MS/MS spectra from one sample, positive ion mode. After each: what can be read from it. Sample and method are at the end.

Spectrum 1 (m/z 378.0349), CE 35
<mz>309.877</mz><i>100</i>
Reads as inorganic or metal-containing ion. A better scan would help confirm this. Retention 445 s.

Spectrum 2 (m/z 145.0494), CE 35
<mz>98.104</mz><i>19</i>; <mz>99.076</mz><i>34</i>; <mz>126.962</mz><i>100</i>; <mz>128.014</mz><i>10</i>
Tentative composition C6H9O4+. A better scan would help confirm this. Much of the strong signal is not assigned to this ion. Retention 520 s.

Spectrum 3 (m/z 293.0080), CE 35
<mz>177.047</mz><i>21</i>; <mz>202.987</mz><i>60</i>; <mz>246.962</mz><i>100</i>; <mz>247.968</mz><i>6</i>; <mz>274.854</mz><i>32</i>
Reads as inorganic or metal-containing ion. Retention 470 s.

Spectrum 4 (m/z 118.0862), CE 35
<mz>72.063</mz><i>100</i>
Tentative composition C5H12NO2+. A better scan would help confirm this. Much of the strong signal is not assigned to this ion. Retention 464 s.

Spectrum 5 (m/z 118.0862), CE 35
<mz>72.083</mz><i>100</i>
Tentative composition C5H12NO2+. A better scan would help confirm this. Retention 443 s.

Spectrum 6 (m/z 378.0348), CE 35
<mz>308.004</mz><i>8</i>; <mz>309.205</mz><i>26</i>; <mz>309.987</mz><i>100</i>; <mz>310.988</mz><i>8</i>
Reads as inorganic or metal-containing ion. Retention 507 s.

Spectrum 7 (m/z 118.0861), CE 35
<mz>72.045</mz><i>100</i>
Composition C5H12NO2+; not identified further. Retention 483 s.
Annotated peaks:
- 72.045: C3H6NO+ (C2H6O lost)

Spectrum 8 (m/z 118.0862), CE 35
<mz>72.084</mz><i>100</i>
Tentative composition C5H12NO2+. Retention 472 s.

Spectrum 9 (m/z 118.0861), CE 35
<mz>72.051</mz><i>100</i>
Tentative composition C5H12NO2+. Much of the strong signal is not assigned to this ion. Retention 473 s.

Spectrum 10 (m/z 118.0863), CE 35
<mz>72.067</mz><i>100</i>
Tentative composition C5H12NO2+. Much of the strong signal is not assigned to this ion. Retention 441 s.

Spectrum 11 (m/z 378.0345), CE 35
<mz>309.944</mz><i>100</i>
Reads as inorganic or metal-containing ion. A better scan would help confirm this. Retention 467 s.

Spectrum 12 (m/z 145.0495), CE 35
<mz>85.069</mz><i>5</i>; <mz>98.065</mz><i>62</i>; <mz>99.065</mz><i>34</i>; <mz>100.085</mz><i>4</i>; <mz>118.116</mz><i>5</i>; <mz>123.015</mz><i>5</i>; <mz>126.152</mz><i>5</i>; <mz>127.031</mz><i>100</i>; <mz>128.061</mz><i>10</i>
Tentative composition C6H9O4+. A better scan would help confirm this. Much of the strong signal is not assigned to this ion. Retention 445 s.

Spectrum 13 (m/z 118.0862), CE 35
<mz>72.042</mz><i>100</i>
Tentative composition C5H12NO2+. A better scan would help confirm this. Much of the strong signal is not assigned to this ion. Retention 470 s.

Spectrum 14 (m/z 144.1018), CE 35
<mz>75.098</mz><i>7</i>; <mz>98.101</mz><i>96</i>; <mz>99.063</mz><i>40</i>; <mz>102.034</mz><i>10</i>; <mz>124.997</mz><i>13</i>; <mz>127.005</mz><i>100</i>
Tentative composition C7H14NO2+. Much of the strong signal is not assigned to this ion. Retention 487 s.

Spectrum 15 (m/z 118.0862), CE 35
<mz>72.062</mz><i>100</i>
Tentative composition C5H12NO2+. Much of the strong signal is not assigned to this ion. Retention 440 s.

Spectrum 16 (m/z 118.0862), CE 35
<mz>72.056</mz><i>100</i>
Tentative composition C5H12NO2+. Retention 479 s.

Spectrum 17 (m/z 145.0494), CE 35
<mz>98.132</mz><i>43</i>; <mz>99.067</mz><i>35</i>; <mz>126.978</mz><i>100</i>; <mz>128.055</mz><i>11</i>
Tentative composition C6H9O4+. A better scan would help confirm this. Much of the strong signal is not assigned to this ion. Retention 483 s.

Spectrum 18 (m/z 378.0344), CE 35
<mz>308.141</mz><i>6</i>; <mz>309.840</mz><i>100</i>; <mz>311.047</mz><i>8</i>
Reads as inorganic or metal-containing ion. A better scan would help confirm this. Retention 474 s.

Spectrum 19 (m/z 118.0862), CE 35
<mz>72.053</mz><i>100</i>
Tentative composition C5H12NO2+. Much of the strong signal is not assigned to this ion. Retention 475 s.

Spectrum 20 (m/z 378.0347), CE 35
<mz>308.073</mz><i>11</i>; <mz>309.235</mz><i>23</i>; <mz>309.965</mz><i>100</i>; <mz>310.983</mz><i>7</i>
Reads as inorganic or metal-containing ion. Retention 447 s.

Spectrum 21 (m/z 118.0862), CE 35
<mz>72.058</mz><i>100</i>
Tentative composition C5H12NO2+. A better scan would help confirm this. Retention 468 s.

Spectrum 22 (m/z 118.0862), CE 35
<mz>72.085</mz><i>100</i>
Tentative composition C5H12NO2+. Much of the strong signal is not assigned to this ion. Retention 477 s.

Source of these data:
Listed for the study as a whole: Jatropha curcas, blank sample
Instrument: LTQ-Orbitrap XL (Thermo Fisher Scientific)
Sample: tissue: fruit; isolate: KDRI2022_SE15_JC0001; dev stage: stage 1 (female flower-buds); organism: Jatropha curcas
Dataset: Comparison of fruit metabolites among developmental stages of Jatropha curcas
